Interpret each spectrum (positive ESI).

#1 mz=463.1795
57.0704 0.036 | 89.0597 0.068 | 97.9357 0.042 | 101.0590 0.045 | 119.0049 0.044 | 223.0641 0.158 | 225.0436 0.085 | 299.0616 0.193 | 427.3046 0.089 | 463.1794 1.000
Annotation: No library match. No confident formula. Small ions: 89.0597 C4H9O2+, 57.0704 C4H9+. Retention 7.5 min.

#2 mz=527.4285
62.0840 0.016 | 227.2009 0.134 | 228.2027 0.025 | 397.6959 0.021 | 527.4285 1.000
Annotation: Ion formula probably C31H59O6+. This ion alone may not settle the call. Retention 9.2 min.
Fragment ions: 227.2009: C14H27O2+; 527.4285: C31H59O6+ (precursor)

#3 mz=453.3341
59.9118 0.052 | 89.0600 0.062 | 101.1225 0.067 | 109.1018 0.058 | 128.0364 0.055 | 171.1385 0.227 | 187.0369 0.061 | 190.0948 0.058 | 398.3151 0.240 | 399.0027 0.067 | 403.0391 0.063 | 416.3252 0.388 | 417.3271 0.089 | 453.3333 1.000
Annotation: Composition C28H46NaO3+; not identified further. This ion alone may not settle the call. Retention 7.4 min.

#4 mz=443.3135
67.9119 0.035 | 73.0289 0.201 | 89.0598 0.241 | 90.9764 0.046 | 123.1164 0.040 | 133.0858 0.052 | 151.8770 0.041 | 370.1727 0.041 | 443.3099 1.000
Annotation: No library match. No confident formula. Small ions: 123.1164 C9H15+, 89.0598 C4H9O2+, 73.0289 C3H5O2+. Retention 7.5 min.

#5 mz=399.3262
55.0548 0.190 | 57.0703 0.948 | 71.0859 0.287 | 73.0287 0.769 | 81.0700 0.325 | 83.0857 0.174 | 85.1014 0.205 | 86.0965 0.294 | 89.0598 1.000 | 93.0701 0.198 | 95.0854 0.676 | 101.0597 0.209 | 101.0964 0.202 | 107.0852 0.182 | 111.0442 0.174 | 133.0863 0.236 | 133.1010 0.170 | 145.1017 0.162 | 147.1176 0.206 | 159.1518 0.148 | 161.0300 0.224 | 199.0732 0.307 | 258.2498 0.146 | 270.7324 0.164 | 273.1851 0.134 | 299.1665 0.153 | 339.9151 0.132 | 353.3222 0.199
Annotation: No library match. No confident formula. Precursor loses CH2O2 to 353.3222. Small ions: 147.1176 C11H15+, 145.1017 C11H13+, 133.1010 C10H13+, 133.0863 C6H13O3+, 111.0442 C6H7O2+, 107.0852 C8H11+, 101.0964 C6H13O+, 101.0597 C5H9O2+, 95.0854 C7H11+, 93.0701 C7H9+, 89.0598 C4H9O2+, 86.0965 C5H12N+, 85.1014 C6H13+, 83.0857 C6H11+, 81.0700 C6H9+, 73.0287 C3H5O2+, 71.0859 C5H11+, 57.0703 C4H9+, 55.0548 C4H7+. Retention 7.6 min.

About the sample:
Acquired on: Q Exactive
Study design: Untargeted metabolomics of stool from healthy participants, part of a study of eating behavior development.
Method: C18 RP-UHPLC, Q Exactive, positive mode
Run type: blank
Data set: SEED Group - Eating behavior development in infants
